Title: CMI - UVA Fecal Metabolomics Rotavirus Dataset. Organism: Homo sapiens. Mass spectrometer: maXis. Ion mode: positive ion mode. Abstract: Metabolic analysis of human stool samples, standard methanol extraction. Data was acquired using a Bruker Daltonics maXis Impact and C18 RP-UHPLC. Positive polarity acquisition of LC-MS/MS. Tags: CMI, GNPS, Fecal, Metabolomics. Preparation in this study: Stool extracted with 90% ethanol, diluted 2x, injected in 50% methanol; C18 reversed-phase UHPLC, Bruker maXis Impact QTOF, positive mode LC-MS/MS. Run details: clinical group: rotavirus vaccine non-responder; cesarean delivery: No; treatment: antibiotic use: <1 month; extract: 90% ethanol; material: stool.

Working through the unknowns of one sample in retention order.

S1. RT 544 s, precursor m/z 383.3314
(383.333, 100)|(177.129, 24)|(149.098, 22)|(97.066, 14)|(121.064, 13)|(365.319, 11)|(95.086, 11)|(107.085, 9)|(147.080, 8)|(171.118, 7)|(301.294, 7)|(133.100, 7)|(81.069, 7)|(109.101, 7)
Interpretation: Ion formula C27H43O+; adduct and structure open.

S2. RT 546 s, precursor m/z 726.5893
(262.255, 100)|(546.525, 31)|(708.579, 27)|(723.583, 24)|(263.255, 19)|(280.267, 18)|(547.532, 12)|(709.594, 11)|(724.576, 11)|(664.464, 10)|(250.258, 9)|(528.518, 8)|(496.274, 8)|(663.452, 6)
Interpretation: Ion formula C42H80NO8+; adduct and structure open. This scan alone may not settle the call.

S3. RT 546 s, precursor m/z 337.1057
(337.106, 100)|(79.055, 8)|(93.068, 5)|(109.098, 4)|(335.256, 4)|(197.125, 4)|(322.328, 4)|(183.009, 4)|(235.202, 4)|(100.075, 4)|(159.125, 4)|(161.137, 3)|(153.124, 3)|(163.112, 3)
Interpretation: C18H18NaO5+; most likely C18H18O5 as [M+Na]+. No structure assigned.

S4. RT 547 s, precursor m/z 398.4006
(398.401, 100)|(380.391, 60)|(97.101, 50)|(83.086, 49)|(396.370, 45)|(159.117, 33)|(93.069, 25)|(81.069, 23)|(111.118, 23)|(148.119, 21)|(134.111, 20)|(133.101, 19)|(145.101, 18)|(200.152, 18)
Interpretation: Ion formula C25H52NO2+; adduct and structure open.

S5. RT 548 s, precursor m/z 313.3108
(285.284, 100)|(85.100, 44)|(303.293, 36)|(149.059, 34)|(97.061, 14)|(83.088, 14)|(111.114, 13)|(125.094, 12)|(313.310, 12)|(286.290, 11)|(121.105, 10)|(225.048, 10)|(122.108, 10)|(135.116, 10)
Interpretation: C20H41O2+; most likely C20H40O2 as [M+H]+. No structure assigned. Some main peaks are unassigned, so the spectrum may be mixed.

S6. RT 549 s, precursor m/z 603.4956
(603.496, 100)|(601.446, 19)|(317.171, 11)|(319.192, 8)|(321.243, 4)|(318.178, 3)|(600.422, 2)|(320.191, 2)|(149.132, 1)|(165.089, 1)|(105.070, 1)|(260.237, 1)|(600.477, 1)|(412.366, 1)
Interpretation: Ion formula probably C36H68NaO5+. Another ion of the same compound would help confirm this.

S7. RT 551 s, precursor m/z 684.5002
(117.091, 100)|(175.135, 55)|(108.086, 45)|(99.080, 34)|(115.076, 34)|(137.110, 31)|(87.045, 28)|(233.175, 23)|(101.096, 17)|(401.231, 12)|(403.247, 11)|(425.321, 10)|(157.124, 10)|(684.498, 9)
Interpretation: Small ions: 117.091 C6H13O2+, 115.076 C6H11O2+, 101.096 C6H13O+, 87.045 C4H7O2+.

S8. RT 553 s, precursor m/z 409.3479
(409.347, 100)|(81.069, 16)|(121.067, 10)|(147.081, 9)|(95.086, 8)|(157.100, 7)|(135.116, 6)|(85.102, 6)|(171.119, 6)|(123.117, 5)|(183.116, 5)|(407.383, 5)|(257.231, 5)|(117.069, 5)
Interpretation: Small ions: 123.117 C9H15+, 95.086 C7H11+, 85.102 C6H13+, 81.069 C6H9+.

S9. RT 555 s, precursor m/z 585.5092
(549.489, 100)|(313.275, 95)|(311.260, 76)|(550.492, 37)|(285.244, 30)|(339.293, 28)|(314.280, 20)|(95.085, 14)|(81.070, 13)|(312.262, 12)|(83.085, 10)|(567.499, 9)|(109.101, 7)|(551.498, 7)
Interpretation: Ion formula probably C35H69O6+.
Peak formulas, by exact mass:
- 81.070 C6H9+
- 83.085 C6H11+
- 95.085 C7H11+
- 109.101 C8H13+
- 311.260 C19H35O3+
- 313.275 C19H37O3+
- 549.489 C35H65O4+ loss of 2 H2O
- 567.499 C35H67O5+ loss of H2O

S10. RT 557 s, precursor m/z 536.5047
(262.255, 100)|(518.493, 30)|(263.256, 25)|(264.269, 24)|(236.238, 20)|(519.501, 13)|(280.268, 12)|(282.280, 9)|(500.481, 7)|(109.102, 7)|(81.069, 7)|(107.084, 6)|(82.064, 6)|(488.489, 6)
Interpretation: Ion formula C34H66NO3+; adduct and structure open.

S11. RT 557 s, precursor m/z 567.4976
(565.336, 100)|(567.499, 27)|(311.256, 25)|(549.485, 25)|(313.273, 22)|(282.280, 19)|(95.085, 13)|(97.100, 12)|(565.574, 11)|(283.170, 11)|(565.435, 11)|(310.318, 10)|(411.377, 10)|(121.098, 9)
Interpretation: Ion formula C35H67O5+; adduct and structure open. This scan alone may not settle the call.

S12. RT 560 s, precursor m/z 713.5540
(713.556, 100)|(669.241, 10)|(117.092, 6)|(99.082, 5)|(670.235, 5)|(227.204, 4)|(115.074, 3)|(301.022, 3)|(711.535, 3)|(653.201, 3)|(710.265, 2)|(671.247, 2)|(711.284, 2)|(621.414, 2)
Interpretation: No annotation.

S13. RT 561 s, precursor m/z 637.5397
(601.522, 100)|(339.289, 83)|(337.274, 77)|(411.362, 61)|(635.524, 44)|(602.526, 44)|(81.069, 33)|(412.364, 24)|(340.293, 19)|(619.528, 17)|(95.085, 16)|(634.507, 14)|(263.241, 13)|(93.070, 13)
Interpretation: Ion formula probably C39H73O6+.
Peak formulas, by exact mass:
- 93.070 C7H9+
- 95.085 C7H11+
- 337.274 C21H37O3+
- 339.289 C21H39O3+
- 601.522 C39H69O4+ loss of 2 H2O
- 619.528 C39H71O5+ loss of H2O

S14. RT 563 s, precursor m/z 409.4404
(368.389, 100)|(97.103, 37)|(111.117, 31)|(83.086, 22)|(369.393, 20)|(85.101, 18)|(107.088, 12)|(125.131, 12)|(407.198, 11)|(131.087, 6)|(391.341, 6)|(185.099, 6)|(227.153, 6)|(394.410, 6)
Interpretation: Small ions: 111.117 C8H15+, 85.101 C6H13+, 83.086 C6H11+.

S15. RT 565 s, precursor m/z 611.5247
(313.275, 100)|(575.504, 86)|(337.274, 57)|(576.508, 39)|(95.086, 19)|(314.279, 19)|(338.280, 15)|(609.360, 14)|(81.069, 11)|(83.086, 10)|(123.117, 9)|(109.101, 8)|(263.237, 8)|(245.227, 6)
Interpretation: C37H71O6+; most likely C37H70O6 as [M+H]+. No structure assigned. (p = 0.98).
Peak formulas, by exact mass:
- 81.069 C6H9+
- 83.086 C6H11+
- 95.086 C7H11+
- 109.101 C8H13+
- 123.117 C9H15+
- 245.227 C18H29+
- 263.237 C18H31O+
- 313.275 C19H37O3+
- 337.274 C21H37O3+
- 575.504 C37H67O4+ loss of 2 H2O

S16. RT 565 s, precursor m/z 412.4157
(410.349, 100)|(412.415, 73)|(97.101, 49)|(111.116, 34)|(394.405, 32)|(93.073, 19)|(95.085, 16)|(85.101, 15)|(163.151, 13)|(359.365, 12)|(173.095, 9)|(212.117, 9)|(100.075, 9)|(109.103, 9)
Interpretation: Ion formula probably C26H54NO2+. (p = 0.80).
Peak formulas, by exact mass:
- 85.101 C6H13+
- 95.085 C7H11+
- 97.101 C7H13+
- 100.075 C5H10NO+
- 111.116 C8H15+
- 394.405 C26H52NO+ loss of H2O
- 412.415 C26H54NO2+ precursor

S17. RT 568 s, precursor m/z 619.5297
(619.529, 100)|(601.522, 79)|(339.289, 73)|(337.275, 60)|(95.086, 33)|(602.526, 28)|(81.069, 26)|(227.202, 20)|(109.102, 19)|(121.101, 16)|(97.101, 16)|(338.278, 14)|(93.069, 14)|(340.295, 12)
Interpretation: Ion formula probably C39H71O5+.
Peak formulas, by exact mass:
- 93.069 C7H9+
- 95.086 C7H11+
- 97.101 C7H13+
- 109.102 C8H13+
- 121.101 C9H13+
- 227.202 C14H27O2+
- 337.275 C21H37O3+
- 339.289 C21H39O3+
- 601.522 C39H69O4+ loss of H2O
- 619.529 C39H71O5+ precursor

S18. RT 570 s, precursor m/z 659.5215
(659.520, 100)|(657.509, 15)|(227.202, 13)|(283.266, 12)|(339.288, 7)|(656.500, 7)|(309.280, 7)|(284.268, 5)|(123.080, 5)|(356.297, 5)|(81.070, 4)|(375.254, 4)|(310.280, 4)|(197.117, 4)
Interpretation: Small ions: 81.070 C6H9+.

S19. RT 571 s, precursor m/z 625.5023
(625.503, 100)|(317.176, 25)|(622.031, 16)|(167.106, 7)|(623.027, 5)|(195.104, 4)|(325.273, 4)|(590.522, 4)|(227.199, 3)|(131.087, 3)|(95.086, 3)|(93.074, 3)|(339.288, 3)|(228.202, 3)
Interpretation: Small ions: 95.086 C7H11+.

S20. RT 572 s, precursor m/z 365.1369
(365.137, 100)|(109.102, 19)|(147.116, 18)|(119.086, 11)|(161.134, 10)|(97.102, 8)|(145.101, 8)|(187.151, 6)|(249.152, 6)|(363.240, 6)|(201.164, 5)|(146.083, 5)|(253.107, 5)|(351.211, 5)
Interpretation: Ion formula probably C20H22NaO5+.

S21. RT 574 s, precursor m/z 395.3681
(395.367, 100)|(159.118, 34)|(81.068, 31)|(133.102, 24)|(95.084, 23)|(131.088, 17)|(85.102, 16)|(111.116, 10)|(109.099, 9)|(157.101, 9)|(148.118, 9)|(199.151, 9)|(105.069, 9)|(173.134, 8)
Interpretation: Ion formula C29H47+; adduct and structure open.

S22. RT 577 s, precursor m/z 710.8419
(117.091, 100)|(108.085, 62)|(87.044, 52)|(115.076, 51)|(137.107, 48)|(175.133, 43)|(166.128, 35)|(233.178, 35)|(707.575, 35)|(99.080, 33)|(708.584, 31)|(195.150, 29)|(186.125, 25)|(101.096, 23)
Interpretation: Small ions: 137.107 C8H13N2+, 117.091 C6H13O2+, 87.044 C4H7O2+.

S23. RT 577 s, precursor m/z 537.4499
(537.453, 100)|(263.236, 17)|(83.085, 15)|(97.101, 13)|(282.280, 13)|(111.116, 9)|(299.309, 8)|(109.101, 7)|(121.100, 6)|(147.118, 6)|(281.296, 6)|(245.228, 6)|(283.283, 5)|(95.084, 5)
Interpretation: Small ions: 109.101 C8H13+, 97.101 C7H13+, 83.085 C6H11+.

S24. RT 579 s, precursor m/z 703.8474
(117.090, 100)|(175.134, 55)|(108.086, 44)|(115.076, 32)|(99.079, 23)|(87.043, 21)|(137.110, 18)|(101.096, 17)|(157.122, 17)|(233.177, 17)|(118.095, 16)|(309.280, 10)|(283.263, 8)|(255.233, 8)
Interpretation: Small ions: 115.076 C6H11O2+, 101.096 C6H13O+.

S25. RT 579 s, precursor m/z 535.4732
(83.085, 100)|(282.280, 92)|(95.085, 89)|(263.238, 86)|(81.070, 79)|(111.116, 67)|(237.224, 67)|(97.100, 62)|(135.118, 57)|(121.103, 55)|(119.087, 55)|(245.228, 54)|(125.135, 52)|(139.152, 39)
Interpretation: Ion formula probably C34H63O4+.

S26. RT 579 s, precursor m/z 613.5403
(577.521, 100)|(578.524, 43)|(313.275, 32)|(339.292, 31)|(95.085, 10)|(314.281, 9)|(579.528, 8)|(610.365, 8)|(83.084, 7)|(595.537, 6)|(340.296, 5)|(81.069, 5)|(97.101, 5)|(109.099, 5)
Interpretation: Tentatively CCCCCCCCCCCCCCCC(=O)OC(CCCCCCCCCCC)CCCCCC(=O)OCC(O)CO or a related isomer (C37H72O6, [M+H]+). (p = 0.52).
Peak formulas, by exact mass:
- 81.069 C6H9+
- 95.085 C7H11+
- 97.101 C7H13+
- 313.275 C19H37O3+
- 577.521 C37H69O4+ loss of 2 H2O

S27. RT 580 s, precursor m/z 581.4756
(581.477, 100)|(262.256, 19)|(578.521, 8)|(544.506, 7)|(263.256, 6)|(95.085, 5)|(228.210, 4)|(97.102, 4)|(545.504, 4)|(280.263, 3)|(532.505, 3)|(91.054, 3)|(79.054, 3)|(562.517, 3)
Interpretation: Small ions: 95.085 C7H11+, 91.054 C7H7+, 79.054 C6H7+. Possible markers: 91.054 (benzyl or tropylium).

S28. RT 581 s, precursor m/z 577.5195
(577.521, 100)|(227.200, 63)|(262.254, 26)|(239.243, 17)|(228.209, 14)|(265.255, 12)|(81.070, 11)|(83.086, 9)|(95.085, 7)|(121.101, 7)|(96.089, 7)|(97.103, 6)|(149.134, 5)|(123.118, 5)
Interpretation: Ion formula C37H69O4+; adduct and structure open. This scan alone may not settle the call. (p = 0.93).
Peak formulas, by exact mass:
- 81.070 C6H9+
- 83.086 C6H11+
- 95.085 C7H11+
- 121.101 C9H13+
- 123.118 C9H15+
- 227.200 C14H27O2+
- 577.521 C37H69O4+ precursor

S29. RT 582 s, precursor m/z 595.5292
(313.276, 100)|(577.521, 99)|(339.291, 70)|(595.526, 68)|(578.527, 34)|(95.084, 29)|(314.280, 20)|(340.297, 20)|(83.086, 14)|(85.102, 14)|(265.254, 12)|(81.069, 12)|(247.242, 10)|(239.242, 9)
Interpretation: Small ions: 85.102 C6H13+, 83.086 C6H11+, 81.069 C6H9+.
